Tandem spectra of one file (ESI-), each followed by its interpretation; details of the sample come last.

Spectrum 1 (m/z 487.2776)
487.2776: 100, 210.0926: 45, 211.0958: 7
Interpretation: C22H39N4O8-; most likely C22H40N4O8 as [M-H]-. No structure assigned. This scan alone may not settle the call. (p = 0.92).
Peak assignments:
210.0926 C14H12NO-
487.2776 C22H39N4O8- precursor

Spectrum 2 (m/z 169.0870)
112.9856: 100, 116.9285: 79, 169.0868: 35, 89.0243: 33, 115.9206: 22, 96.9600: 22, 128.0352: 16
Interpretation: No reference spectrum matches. No confident formula. By mass alone: 89.0243 C3H5O3-. Commonly read as 89.0243 (lactate), though other structures fit.

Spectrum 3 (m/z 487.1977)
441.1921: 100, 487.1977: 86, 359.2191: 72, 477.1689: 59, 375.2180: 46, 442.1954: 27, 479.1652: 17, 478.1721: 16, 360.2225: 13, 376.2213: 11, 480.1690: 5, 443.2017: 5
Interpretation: Tentative composition C26H31O9-.

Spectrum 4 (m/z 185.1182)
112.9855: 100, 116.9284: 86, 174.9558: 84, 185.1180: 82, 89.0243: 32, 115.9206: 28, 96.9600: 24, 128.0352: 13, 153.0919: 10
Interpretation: Ion formula C10H17O3-; adduct and structure open. This scan alone may not settle the call. Some main peaks are unassigned, so the spectrum may be mixed.

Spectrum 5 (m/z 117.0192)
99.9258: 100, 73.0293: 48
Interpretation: C4H5O4-; most likely C4H6O4 as [M-H]-. No structure assigned.

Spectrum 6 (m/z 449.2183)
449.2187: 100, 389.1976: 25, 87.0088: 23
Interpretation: Ion formula C24H33O8-; adduct and structure open. (p = 0.98).
Peak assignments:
87.0088 C3H3O3-
389.1976 C22H29O6-
449.2187 C24H33O8- precursor

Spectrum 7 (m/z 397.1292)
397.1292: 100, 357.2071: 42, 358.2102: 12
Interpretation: Ion formula C22H21O7-; adduct and structure open. May be an in-source fragment.

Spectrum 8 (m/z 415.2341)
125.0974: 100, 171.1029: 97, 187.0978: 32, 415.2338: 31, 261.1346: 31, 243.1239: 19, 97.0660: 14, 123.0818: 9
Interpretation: Tentative composition C21H35O8-.
Peak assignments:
97.0660 C6H9O-
123.0818 C8H11O-
125.0974 C8H13O-
171.1029 C9H15O3-
187.0978 C9H15O4-
243.1239 C12H19O5-
261.1346 C12H21O6-
415.2338 C21H35O8- precursor

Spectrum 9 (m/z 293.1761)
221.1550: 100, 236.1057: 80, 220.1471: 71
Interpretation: C17H25O4-; most likely C17H26O4 as [M-H]-. No structure assigned. (p = 0.98).
Structure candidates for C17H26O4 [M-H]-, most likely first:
CC(C)(C)C1=CC(O)(CCC(=O)O)C=C(C(C)(C)C)C1=O, p=0.36
CCOC(=O)C1=CC(O)(C(C)(C)C)C(=O)C(C(C)(C)C)=C1, p=0.04
(3,5-ditert-butyl-4-hydroxyphenyl) 3-hydroxypropanoate, CC(C)(C)c1cc(OC(=O)CCO)cc(C(C)(C)C)c1O, p=0.04
not listed, p=0.56
Peak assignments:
220.1471 C14H20O2-•
221.1550 C14H21O2-
236.1057 C13H16O4-•

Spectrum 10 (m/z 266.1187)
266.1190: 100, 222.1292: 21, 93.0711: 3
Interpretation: C17H16NO2-; most likely C17H17NO2 as [M-H]-. No structure assigned. (p = 0.94).
Peak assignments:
93.0711 C7H9-
222.1292 C16H16N-
266.1190 C17H16NO2- precursor

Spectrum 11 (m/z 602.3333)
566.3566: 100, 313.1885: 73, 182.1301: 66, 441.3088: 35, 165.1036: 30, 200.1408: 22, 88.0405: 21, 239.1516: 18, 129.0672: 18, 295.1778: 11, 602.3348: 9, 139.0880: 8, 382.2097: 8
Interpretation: Tentative composition C28H49ClN5O7-. (p = 0.66).
Peak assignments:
88.0405 C3H6NO2-
129.0672 C5H9N2O2-
139.0880 C7H11N2O-
165.1036 C9H13N2O-
182.1301 C9H16N3O-
200.1408 C9H18N3O2-
239.1516 C11H19N4O2-
295.1778 C14H23N4O3-
313.1885 C14H25N4O4-
382.2097 C17H28N5O5-
441.3088 C22H41N4O5-
566.3566 C28H48N5O7-
602.3348 C28H49ClN5O7- precursor

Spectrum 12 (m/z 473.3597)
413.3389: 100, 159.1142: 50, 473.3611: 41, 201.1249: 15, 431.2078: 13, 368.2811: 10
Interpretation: Tentative composition C25H49N2O6-. (p = 0.60).
Peak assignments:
159.1142 C7H15N2O2-
201.1249 C9H17N2O3-
368.2811 C21H38NO4-
413.3389 C23H45N2O4-
473.3611 C25H49N2O6- precursor

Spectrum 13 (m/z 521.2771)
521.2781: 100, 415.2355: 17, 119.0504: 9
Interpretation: C29H37N4O5-; most likely C29H38N4O5 as [M-H]-. No structure assigned. (p = 0.77).
Peak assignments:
119.0504 C8H7O-
415.2355 C22H31N4O4-
521.2781 C29H37N4O5- precursor

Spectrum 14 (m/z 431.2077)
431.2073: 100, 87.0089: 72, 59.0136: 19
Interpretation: C24H31O7-; most likely C24H32O7 as [M-H]-. No structure assigned. (p = 0.75).
Structure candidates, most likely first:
Anecortave acetate, CC(=O)OCC(=O)C1(O)CCC2C3CCC4=CC(=O)CCC4(C)C3=CCC21C as [M+HCOO]-, p=0.16
COC(OC)C(=O)C1C(C(=O)O)CC2C3CCC4=CC(=O)C=CC4(C)C3C(O)CC21C as [M-H]-, p=0.10
CC(C=CC1=C(C)CCCC1(C)C)=CC=CC(C)=CC(=O)OC(=O)C(O)C(O)C(=O)O as [M-H]-, p=0.09
not listed, p=0.65
Peak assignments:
59.0136 C2H3O2-
87.0089 C3H3O3-
431.2073 C24H31O7- precursor

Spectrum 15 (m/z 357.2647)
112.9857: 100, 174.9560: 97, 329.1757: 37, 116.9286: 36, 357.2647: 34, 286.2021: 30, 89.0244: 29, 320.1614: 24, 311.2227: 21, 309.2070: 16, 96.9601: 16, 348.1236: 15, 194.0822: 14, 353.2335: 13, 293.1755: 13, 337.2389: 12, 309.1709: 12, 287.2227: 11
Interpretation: Tentative composition C20H37O5-. Some main peaks are unassigned, so the spectrum may be mixed.

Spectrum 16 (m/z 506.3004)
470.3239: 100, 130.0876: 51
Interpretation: C24H45ClN3O6-; most likely C24H45N3O6 as [M+Cl]-. No structure assigned. Another ion of the same compound would help confirm this. (p = 0.92).
Peak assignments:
130.0876 C6H12NO2-
470.3239 C24H44N3O6-

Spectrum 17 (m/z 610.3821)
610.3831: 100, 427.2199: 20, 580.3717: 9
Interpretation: C30H52N5O8-; most likely C30H53N5O8 as [M-H]-. No structure assigned. This scan alone may not settle the call. (p = 0.91).
Peak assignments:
427.2199 C19H31N4O7-
580.3717 C29H50N5O7-
610.3831 C30H52N5O8- precursor

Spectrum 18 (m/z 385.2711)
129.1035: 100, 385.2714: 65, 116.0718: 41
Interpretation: Tentative composition C20H37N2O5-. (p = 0.81).
Peak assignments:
116.0718 C5H10NO2-
129.1035 C6H13N2O-
385.2714 C20H37N2O5- precursor

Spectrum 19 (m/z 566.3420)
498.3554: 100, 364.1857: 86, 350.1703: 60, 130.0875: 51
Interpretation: C27H49N3NaO8-; most likely C26H49N3O6 as [M-H+HCOONa]-. No structure assigned. Another ion of the same compound would help confirm this. (p = 0.89).
Peak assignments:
130.0875 C6H12NO2-
350.1703 C15H25N3NaO5-
364.1857 C16H27N3NaO5-
498.3554 C26H48N3O6-

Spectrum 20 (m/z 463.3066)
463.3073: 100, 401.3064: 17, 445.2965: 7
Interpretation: C27H43O6-; most likely C27H44O6 as [M-H]-. No structure assigned. Likely class: Steroids and steroid derivatives. (p = 0.91).
Peak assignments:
401.3064 C26H41O3-
445.2965 C27H41O5-
463.3073 C27H43O6- precursor

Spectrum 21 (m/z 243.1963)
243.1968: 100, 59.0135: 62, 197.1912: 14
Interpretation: Ion formula C14H27O3-; adduct and structure open. Likely class: Fatty Acyls. (p = 1.00).
Peak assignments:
59.0135 C2H3O2-
197.1912 C13H25O-
243.1968 C14H27O3- precursor

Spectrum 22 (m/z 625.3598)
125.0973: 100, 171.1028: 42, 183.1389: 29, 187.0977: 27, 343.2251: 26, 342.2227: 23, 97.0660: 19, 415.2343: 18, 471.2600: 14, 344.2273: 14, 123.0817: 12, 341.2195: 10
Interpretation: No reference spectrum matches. No confident formula. By mass alone: 171.1028 C9H15O3-, 125.0973 C8H13O-, 123.0817 C8H11O-, 97.0660 C6H9O-.

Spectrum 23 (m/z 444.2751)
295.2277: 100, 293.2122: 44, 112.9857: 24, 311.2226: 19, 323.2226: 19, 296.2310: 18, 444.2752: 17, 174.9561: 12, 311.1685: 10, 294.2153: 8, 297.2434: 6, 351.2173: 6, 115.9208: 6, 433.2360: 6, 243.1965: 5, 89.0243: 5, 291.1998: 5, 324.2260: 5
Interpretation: Tentative composition C26H38NO5-. (p = 0.62).
Peak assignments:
89.0243 C3H5O3-
243.1965 C14H27O3-
293.2122 C18H29O3-
295.2277 C18H31O3-
297.2434 C18H33O3-
311.1685 C23H21N-•
311.2226 C18H31O4-
323.2226 C19H31O4-
351.2173 C20H31O5-
444.2752 C26H38NO5- precursor

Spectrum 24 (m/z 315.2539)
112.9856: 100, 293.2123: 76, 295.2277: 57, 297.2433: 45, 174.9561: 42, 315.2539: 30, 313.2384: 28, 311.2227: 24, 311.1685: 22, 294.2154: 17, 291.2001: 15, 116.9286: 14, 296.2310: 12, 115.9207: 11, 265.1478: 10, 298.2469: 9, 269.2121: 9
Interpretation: Tentative composition C18H35O4-. Some main peaks are unassigned, so the spectrum may be mixed.

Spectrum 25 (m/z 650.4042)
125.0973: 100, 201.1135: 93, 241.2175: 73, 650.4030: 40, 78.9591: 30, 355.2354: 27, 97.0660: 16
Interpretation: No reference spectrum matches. No confident formula. By mass alone: 125.0973 C8H13O-, 97.0660 C6H9O-.
